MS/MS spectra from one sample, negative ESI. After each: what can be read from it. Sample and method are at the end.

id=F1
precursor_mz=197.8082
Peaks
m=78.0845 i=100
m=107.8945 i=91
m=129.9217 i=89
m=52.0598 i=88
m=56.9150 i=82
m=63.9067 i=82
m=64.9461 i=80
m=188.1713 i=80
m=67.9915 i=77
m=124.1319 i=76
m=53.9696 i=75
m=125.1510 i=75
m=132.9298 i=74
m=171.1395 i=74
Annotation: Reads as inorganic or metal-containing ion. tR 11.9 min. Energy setting: 77.

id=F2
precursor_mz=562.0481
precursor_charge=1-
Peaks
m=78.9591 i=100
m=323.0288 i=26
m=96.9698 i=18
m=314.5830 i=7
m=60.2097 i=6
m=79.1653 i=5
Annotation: Fragments: 323.0288 C9H12N2O9P-, 96.9698 H2O4P-, 78.9591 O3P-. Likely formula C15H23N3O16P2 ([M-H]-, ion C15H22N3O16P2-). tR 12.4 min. Energy setting: 77.
Candidates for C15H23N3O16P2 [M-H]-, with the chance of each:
- UDP-4-deoxy-4-formamido-arabinopyranose, O=CNC1COC(OP(=O)(O)OP(=O)(O)OCC2OC(n3ccc(=O)[nH]c3=O)C(O)C2O)C(O)C1O (0.15)
- something else (0.85)

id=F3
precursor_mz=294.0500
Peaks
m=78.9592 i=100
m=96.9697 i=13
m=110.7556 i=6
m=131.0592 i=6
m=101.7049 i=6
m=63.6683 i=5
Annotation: Fragments: 96.9697 H2O4P-, 78.9592 O3P-. Likely formula C8H14N3O7P ([M-H]-, ion C8H13N3O7P-). tR 12.4 min. Energy setting: 77.
Candidates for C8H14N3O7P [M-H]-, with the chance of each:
- 5-Aminoimidazole ribotide, Nc1c[nH]c[n+]1C1OC(COP(=O)([O-])O)C(O)C1O (0.37)
- something else (0.63)

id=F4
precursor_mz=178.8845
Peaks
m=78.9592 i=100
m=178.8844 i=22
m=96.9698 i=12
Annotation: Reads as inorganic or metal-containing ion. tR 12.5 min. Energy setting: 77.

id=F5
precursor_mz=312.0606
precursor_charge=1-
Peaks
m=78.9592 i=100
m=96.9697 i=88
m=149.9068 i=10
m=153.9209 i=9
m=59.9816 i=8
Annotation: Assigned ions: 96.9697 H2O4P-, 78.9592 O3P-. Likely formula C8H16N3O8P ([M-H]-, ion C8H15N3O8P-). tR 12.8 min. Energy setting: 77.
Candidates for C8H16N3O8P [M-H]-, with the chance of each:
- Phosphoribosylformylglycineamidine, NC(CNC=O)=NC1OC(COP(=O)(O)O)C(O)C1O (0.36)
- phosphoribosylformylglycinamidine, N=C(N)CN(C=O)C1OC(COP(=O)(O)O)C(O)C1O (0.04)
- N=C(N)CNC(=O)C1OC(CO)C(O)C1OP(=O)(O)O (0.03)
- something else (0.57)

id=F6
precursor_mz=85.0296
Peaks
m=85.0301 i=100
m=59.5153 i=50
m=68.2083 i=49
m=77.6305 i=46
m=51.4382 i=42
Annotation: Tentative composition C4H5O2-. This scan alone may not settle the call. Much of the strong signal is not assigned to this ion. tR 13.1 min. Energy setting: 77.

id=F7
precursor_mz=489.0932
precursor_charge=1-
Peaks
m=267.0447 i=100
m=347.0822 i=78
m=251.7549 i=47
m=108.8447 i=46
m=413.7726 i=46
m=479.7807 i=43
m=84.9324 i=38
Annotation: Reads as inorganic or metal-containing ion. tR 14.0 min. Energy setting: 77.

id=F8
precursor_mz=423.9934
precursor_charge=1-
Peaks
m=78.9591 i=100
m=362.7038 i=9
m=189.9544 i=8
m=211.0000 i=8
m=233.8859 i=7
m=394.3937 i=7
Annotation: Likely Cytidine 5'-diphosphate, N=c1ccn(C2OC(COP(=O)(O)OP(=O)(O)O)C(O)C2O)c(O)n1 (C9H15N3O11P2, [M+Na-2H]-). Class: Pyrimidine nucleotides. This ion alone may not settle the call. tR 14.1 min. Energy setting: 77.

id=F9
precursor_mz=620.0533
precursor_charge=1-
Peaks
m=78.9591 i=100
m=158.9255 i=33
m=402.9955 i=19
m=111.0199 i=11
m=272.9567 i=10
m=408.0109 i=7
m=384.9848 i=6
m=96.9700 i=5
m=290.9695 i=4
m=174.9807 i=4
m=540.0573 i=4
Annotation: Fragments: 408.0109 C9H16NO13P2-, 402.9955 C9H13N2O12P2-, 111.0199 C4H3N2O2-, 96.9700 H2O4P-, 78.9591 O3P-. Tentatively CC(=O)NC1C(OP(=O)(O)OP(=O)(O)OCC2OC(n3ccc(=O)[nH]c3=O)C(O)C2O)OC(C(=O)O)C(O)C1O (C17H25N3O18P2, [M-H]-). tR 14.3 min. Energy setting: 77.
Candidates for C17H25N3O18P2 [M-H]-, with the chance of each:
- CC(=O)NC1C(OP(=O)(O)OP(=O)(O)OCC2OC(n3ccc(=O)[nH]c3=O)C(O)C2O)OC(C(=O)O)C(O)C1O (0.68)
- CC(=O)NC1C(O)OC(C(=O)OP(=O)(O)OP(=O)(O)OCC2OC(n3ccc(=O)[nH]c3=O)C(O)C2O)C(O)C1O (0.05)
- CC(=O)NC1C(O)OC(C(=O)OC2C(COP(=O)(O)OP(=O)(O)O)OC(n3ccc(=O)[nH]c3=O)C2O)C(O)C1O (0.04)
- something else (0.23)

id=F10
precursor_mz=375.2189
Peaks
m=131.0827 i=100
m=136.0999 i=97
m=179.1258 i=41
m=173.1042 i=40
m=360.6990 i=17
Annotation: Unknown. tR 14.3 min. Energy setting: 77.

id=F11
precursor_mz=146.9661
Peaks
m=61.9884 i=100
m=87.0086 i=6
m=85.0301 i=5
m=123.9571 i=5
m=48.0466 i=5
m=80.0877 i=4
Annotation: No confident match or formula. tR 16.9 min. Energy setting: 77.

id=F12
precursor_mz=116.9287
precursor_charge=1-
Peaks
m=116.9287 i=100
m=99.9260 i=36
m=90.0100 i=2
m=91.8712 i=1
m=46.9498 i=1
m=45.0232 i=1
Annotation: Reads as inorganic or metal-containing ion. tR 18.9 min. Energy setting: 77.

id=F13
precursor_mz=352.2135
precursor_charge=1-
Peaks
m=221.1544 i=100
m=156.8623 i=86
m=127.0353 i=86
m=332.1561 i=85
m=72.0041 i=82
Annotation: The ion is C19H30NO5-. Much of the strong signal is not assigned to this ion. tR 19.8 min. Energy setting: 77.

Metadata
Organism or sample type: Escherichia coli
Acquired on: Thermo Orbitrap Exploris 240
Sample metadata: strain: clinical isolate; time: 2 h; dose: 4x MIC; material: bacterial cell pellet
Study: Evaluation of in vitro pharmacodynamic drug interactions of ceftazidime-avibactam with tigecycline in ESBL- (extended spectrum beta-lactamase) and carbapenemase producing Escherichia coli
